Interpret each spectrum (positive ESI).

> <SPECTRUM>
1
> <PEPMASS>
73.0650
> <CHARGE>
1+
53.0391 (3); 55.0547 (100) = C4H7+ (H2O lost); 56.0500 (9); 56.0581 (7); 57.0340 (2)
57.0578 (18); 73.0651 (13) = C4H9O+ precursor
ID: Composition C4H9O+; not identified further. Class: Organooxygen compounds. May be an in-source fragment. Confidence 0.99. RT = 0.7 min

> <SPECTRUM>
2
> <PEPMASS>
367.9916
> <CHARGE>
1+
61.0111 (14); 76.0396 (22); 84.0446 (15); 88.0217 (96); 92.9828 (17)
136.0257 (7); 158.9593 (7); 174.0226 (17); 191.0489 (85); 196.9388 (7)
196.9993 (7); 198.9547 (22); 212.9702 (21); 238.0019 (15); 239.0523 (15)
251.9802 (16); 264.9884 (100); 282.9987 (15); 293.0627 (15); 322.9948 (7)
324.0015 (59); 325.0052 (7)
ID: Reads as iron adduct ion (FeC9H14NO11+). This scan alone may not settle the call. Confidence 0.78. RT = 0.8 min

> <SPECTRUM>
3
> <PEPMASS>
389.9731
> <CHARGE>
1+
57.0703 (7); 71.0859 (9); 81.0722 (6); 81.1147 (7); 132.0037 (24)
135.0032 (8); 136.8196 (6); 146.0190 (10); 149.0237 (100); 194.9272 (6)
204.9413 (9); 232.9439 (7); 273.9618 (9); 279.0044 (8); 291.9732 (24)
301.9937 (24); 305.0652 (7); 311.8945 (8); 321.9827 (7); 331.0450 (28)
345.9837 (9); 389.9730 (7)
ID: Low-mass fragments fit 71.0859 C5H11+, 57.0703 C4H9+. RT = 0.8 min

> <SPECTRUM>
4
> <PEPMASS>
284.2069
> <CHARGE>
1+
80.9480 (3); 89.0598 (70) = C4H9O2+; 130.0867 (2); 133.0864 (57) = C6H13O3+; 151.0968 (7) = C6H15O4+
153.0410 (3); 177.1124 (4); 239.1492 (100) = C10H23O6+ (C2H7N lost); 240.1527 (11)
ID: [M+NH4]+ of C12H26O6; best candidate, uncertain: 3,6,9,12,15-Pentaoxaheptadecan-1-ol, CCOCCOCCOCCOCCOCCO. Class: Organooxygen compounds. Confidence 0.54. RT = 0.8 min.
Candidates for C12H26O6 [M+NH4]+, with the chance of each: 0.54 3,6,9,12,15-Pentaoxaheptadecan-1-ol, CCOCCOCCOCCOCCOCCO | 0.46 something else

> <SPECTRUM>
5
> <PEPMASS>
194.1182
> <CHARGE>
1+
58.0656 (16) = C3H8N+; 89.0598 (9); 107.0494 (2); 113.9640 (3); 120.0447 (5) = C7H6NO+ (C4H10O lost)
124.0430 (3); 130.0174 (3); 131.9747 (2); 133.0865 (3); 135.0445 (50) = C8H7O2+ (C3H9N lost)
136.0481 (4); 149.0124 (1); 172.9526 (4); 172.9779 (1); 174.0127 (2)
176.1072 (2) = C11H14NO+ (H2O lost); 194.1183 (100) = C11H16NO2+ precursor
ID: Best ion formula, uncertain: C11H16NO2+. Confidence 0.66. RT = 0.8 min.
Candidates for C11H16NO2 [M]+, with the chance of each: 0.28 (3-carboxyphenyl)methyl-trimethylazanium, C[N+](C)(C)Cc1cccc(C(=O)O)c1 | 0.05 (4-carboxyphenyl)methyl-trimethylazanium, C[N+](C)(C)Cc1ccc(C(=O)O)cc1 | 0.67 something else

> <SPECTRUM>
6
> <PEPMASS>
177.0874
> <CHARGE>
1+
56.0500 (24) = C3H6N+; 58.0657 (4); 75.0266 (18); 76.0396 (5) = C2H6NO2+; 88.0217 (5)
90.0373 (2); 102.0551 (100) = C4H8NO2+ (C2H5NO2 lost); 103.0214 (2); 103.0585 (5); 119.0164 (8)
119.0495 (9); 131.0020 (2); 131.0818 (7) = C5H11N2O2+ (CH2O2 lost); 132.0483 (3); 132.0660 (2)
149.0126 (9); 158.0376 (2); 159.0766 (3); 160.0609 (3); 160.0757 (2)
172.9526 (8); 177.0872 (10) = C6H13N2O4+ precursor
ID: [M+H]+ of C6H12N2O4; best candidate, uncertain: Ethylenediaminediacetic acid, O=C(O)CNCCNCC(=O)O. Class: Carboxylic acids and derivatives. This scan alone may not settle the call. Confidence 0.55. RT = 0.7 min.
Candidates for C6H12N2O4 [M+H]+, with the chance of each: 0.55 Ethylenediaminediacetic acid, O=C(O)CNCCNCC(=O)O | 0.10 2-[2-aminoethyl(carboxymethyl)amino]acetic acid, NCCN(CC(=O)O)CC(=O)O | 0.35 something else

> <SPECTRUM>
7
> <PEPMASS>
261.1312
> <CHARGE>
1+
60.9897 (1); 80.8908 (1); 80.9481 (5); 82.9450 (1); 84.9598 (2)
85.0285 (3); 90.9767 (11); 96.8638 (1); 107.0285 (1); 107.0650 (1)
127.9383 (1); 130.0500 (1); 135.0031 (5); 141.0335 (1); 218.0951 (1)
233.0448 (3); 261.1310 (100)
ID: Composition C10H22NaO6+; not identified further. This ion alone may not settle the call. RT = 0.8 min

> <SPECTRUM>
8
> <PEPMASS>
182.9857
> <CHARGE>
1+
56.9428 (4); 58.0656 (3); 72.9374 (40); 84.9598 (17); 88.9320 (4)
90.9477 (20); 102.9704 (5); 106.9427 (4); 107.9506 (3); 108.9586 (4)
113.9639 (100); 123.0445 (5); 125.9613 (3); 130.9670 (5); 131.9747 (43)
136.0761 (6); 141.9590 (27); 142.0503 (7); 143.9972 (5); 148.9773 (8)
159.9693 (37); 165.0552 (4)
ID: Reads as inorganic or metal-containing ion. Confidence 0.80. RT = 0.7 min

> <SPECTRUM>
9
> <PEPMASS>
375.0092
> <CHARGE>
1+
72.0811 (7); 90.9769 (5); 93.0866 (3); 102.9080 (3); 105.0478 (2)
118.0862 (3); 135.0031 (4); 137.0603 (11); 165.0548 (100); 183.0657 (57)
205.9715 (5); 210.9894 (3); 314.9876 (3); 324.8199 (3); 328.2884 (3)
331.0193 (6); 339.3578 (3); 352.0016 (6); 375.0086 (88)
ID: Low-mass fragments fit 137.0603 C8H9O2+, 72.0811 C4H10N+. RT = 0.7 min

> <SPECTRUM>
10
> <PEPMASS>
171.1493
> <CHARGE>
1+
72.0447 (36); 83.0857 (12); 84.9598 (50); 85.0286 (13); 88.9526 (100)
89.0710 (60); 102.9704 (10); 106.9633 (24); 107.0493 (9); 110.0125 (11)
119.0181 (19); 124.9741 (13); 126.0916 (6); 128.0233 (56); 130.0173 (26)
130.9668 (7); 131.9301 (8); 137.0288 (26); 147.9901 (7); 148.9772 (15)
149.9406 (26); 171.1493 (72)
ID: Best ion formula, uncertain: C9H19N2O+. Much of the strong signal is not assigned to this ion. RT = 0.7 min

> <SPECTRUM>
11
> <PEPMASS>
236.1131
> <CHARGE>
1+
56.0500 (5); 57.0340 (9) = C3H5O+; 84.9599 (4); 102.0551 (10); 103.0584 (11)
117.0549 (5) = C5H9O3+; 132.9877 (8); 154.9323 (4); 154.9419 (7); 159.0652 (100) = C7H11O4+ (C2H7NO2 lost)
160.0609 (4); 160.0685 (9); 161.0638 (6); 172.9432 (12); 172.9526 (19)
190.0909 (4); 190.9538 (12); 190.9632 (6); 195.9594 (9); 195.9689 (6)
213.9698 (8); 218.0855 (5)
ID: [M+NH4]+ of C9H14O6; best candidate, uncertain: triacetin, CC(=O)OCC(COC(C)=O)OC(C)=O. Confidence 0.69. RT = 0.6 min.
Candidates for C9H14O6 [M+NH4]+, with the chance of each: 0.69 triacetin, CC(=O)OCC(COC(C)=O)OC(C)=O | 0.05 1,1-diacetyloxypropan-2-yl acetate, CC(=O)OC(C)C(OC(C)=O)OC(C)=O | 0.03 (5-acetyloxy-1,4-dioxan-2-yl)methyl acetate, CC(=O)OCC1COC(OC(C)=O)CO1 | 0.03 3,3-diacetyloxypropyl acetate, CC(=O)OCCC(OC(C)=O)OC(C)=O | 0.20 something else

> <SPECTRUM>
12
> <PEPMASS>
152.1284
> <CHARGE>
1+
59.0496 (12) = C3H7O+ (C3H11NO2 lost); 73.0651 (100) = C4H9O+ (C2H9NO2 lost); 74.0685 (4); 88.0043 (3); 88.0232 (6)
89.0598 (39) = C4H9O2+ (C2H9NO lost); 90.0630 (2); 101.0252 (4); 102.0221 (5); 106.0043 (3)
107.0010 (2); 117.0913 (8) = C6H13O2+ (H2O + NH3 lost); 129.0200 (9); 130.0172 (13); 135.1020 (30) = C6H15O3+ (NH3 lost)
136.1054 (2)
ID: [M+NH4]+ of C6H14O3, probably 2-(2-Ethoxyethoxy)ethanol, CCOCCOCCO. Class: Organooxygen compounds. Confidence 0.79. RT = 0.7 min.
Candidates for C6H14O3 [M+NH4]+, with the chance of each: 0.79 2-(2-Ethoxyethoxy)ethanol, CCOCCOCCO | 0.21 something else

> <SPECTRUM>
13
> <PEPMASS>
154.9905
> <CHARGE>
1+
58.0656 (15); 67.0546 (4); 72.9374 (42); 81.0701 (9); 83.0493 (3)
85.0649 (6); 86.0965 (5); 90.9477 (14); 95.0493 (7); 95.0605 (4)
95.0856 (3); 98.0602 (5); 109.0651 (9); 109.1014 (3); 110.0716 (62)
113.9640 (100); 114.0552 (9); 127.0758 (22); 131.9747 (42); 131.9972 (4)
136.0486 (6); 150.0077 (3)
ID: Reads as iron adduct ion (FeC4H7N2O+). Confidence 0.95. RT = 0.8 min

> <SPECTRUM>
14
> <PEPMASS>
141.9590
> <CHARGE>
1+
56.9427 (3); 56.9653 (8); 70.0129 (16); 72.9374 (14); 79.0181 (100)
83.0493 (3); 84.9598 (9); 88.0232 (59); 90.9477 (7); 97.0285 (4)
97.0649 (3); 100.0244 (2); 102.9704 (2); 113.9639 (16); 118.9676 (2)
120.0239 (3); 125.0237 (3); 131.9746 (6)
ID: Losses from the precursor: CO to 113.9639. RT = 0.7 min

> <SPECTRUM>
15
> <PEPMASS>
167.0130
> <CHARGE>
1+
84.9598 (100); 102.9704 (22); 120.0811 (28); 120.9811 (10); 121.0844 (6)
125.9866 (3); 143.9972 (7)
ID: Reads as calcium adduct ion (CaC5H7N2O2+). Confidence 0.86. RT = 0.8 min

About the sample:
Species: Mus musculus
Acquired on: Q Exactive
Study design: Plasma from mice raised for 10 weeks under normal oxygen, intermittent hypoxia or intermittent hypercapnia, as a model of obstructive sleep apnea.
Sample metadata: time: 10 weeks; material: blood plasma
Study: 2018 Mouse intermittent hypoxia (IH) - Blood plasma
Keywords: intermittent hypoxia, Blood plasma
